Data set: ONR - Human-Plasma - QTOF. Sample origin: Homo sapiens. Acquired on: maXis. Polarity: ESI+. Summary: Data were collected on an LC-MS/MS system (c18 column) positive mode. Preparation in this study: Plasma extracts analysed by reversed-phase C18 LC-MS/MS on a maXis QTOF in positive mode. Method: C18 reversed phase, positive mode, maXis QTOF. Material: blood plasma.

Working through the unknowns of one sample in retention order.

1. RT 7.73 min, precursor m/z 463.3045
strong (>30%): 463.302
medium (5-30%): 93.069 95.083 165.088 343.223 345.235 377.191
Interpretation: Tentative formulas, best first: C27H43O6+ 0.50.

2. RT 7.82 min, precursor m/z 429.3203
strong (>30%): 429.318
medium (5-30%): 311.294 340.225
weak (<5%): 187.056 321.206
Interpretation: Tentative composition C24H45O6+. This scan alone may not settle the call.
Fragment ions: 311.294: C20H39O2+; 429.318: precursor

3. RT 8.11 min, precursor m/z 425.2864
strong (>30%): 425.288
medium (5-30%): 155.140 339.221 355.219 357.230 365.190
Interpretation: Tentative composition C22H42NaO6+. This scan alone may not settle the call.

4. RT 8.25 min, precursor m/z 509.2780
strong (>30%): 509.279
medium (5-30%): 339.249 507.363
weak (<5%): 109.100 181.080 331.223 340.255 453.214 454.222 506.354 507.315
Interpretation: Tentative composition C29H43NaO4P+. Another ion of the same compound would help confirm this.

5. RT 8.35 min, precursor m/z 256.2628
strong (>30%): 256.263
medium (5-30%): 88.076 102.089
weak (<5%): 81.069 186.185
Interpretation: [M+H]+ of C16H33NO; probably amylamine-C11:0, CCCCCCCCCCC(=O)NCCCCC or a near isomer.
Fragment ions: 81.069: C6H9+; 88.076: C4H10NO+; 102.089: C5H12NO+; 186.185: C11H24NO+ (loss of C5H10); 256.263: precursor
Chance of each structure for C16H33NO [M+H]+: amylamine-C11:0, CCCCCCCCCCC(=O)NCCCCC 0.35; N-tetradecylacetamide, CCCCCCCCCCCCCCNC(C)=O 0.07; N-dodecylbutanamide, CCCCCCCCCCCCNC(=O)CCC 0.05; N-(3-methylbutyl)undecanamide, CCCCCCCCCCC(=O)NCCC(C)C 0.05; something else 0.48

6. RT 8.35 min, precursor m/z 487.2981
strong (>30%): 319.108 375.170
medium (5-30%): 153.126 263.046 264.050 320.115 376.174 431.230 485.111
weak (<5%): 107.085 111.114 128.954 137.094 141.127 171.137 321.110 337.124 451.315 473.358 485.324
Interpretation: [M+H]+ of C29H43O4P; best candidate, uncertain: CC(C)(C)c1cc2c(c(C(C)(C)C)c1)OP(=O)(O)Oc1c(cc(C(C)(C)C)cc1C(C)(C)C)C2.
Fragment ions: 107.085: C8H11+; 141.127: C9H17O+; 153.126: C10H17O+; 319.108: C17H20O4P+; 375.170: C21H28O4P+; 431.230: C25H36O4P+ (loss of C4H8)
Chance of each structure for C29H43O4P [M+H]+: CC(C)(C)c1cc2c(c(C(C)(C)C)c1)OP(=O)(O)Oc1c(cc(C(C)(C)C)cc1C(C)(C)C)C2 0.57; something else 0.43

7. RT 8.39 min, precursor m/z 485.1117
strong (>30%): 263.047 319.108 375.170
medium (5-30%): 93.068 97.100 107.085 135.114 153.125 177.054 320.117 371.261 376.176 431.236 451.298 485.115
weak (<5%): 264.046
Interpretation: By mass alone: 107.085 C8H11+, 97.100 C7H13+.

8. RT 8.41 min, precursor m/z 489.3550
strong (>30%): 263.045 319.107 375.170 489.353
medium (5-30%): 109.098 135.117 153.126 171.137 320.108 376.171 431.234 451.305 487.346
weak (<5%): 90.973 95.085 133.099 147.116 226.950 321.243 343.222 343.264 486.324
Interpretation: By mass alone: 135.117 C10H15+, 95.085 C7H11+.
